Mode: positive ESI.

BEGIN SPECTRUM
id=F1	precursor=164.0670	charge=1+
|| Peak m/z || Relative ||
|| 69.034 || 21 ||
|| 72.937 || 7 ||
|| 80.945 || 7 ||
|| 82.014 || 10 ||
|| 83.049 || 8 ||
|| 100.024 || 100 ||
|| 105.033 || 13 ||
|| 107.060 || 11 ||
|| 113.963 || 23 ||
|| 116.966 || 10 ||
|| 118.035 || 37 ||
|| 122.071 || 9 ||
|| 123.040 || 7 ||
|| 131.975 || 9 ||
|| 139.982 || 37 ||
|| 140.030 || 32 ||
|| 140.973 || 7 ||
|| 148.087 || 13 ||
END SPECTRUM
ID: Unknown. RT = 5.8 min

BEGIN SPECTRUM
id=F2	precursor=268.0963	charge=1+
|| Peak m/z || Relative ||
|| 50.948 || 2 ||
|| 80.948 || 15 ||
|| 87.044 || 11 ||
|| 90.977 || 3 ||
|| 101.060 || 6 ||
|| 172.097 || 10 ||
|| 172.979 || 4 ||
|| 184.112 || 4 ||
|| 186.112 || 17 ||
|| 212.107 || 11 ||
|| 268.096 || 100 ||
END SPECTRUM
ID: Ion formula probably C16H14NO3+. This spectrum alone may not be enough to confirm it. RT = 5.7 min

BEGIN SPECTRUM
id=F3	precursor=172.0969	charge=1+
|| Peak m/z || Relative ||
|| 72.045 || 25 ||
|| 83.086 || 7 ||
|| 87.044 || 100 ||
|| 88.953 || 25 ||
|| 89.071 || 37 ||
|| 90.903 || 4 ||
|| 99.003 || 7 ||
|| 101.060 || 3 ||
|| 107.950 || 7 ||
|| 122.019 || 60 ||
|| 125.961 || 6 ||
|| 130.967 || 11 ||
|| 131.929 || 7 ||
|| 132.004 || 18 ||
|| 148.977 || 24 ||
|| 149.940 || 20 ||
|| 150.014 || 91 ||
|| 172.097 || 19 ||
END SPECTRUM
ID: Ion formula probably C8H14NO3+. Much of the strong signal is not assigned to this ion. RT = 5.8 min

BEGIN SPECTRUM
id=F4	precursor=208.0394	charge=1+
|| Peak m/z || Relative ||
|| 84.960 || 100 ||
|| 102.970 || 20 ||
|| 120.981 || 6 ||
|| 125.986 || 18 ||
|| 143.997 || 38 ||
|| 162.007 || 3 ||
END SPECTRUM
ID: Probably not a sample metabolite as such: calcium adduct ion, CaC7H10N3O2+. Estimated probability 0.80. RT = 5.8 min

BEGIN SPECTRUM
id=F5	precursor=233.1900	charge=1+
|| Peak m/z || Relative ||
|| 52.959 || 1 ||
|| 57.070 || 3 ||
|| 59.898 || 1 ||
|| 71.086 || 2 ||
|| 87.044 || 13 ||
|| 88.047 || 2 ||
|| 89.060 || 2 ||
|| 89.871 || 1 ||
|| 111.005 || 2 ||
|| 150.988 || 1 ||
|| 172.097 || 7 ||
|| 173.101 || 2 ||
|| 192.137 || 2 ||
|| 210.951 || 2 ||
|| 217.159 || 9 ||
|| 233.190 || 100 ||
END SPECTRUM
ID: Unknown. RT = 5.8 min

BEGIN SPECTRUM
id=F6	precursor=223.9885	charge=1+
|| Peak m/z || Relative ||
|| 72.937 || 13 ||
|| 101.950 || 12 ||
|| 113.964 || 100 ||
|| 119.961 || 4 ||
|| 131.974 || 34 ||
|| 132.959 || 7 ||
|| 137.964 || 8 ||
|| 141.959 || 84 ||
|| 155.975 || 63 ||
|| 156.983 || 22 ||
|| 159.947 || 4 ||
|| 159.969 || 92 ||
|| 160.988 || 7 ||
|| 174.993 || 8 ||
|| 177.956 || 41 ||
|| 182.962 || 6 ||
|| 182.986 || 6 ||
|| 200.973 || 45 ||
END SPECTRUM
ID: Likely inorganic or metal-containing ion. Estimated probability 0.80. RT = 5.8 min

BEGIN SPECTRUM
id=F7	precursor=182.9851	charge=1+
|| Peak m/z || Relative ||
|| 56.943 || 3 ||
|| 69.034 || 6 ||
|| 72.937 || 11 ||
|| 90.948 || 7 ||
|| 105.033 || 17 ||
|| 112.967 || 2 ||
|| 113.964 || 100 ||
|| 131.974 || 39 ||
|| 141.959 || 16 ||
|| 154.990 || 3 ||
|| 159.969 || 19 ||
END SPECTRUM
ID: Likely inorganic or metal-containing ion. Estimated probability 0.80. RT = 5.8 min

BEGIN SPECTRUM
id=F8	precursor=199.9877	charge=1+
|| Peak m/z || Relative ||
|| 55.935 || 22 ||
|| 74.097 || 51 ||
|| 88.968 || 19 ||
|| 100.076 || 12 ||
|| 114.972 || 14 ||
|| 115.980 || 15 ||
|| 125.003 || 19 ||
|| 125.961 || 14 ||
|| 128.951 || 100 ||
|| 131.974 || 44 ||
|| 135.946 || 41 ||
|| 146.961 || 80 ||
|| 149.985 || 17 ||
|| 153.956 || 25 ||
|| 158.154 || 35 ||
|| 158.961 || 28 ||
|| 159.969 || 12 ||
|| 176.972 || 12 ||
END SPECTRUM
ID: Likely inorganic or metal-containing ion. Estimated probability 0.80. RT = 5.7 min

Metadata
MS platform: Q Exactive
Preparation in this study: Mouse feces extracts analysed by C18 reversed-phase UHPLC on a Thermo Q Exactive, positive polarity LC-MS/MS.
Sample metadata: run type: standard
Study: SEED - Fpr1
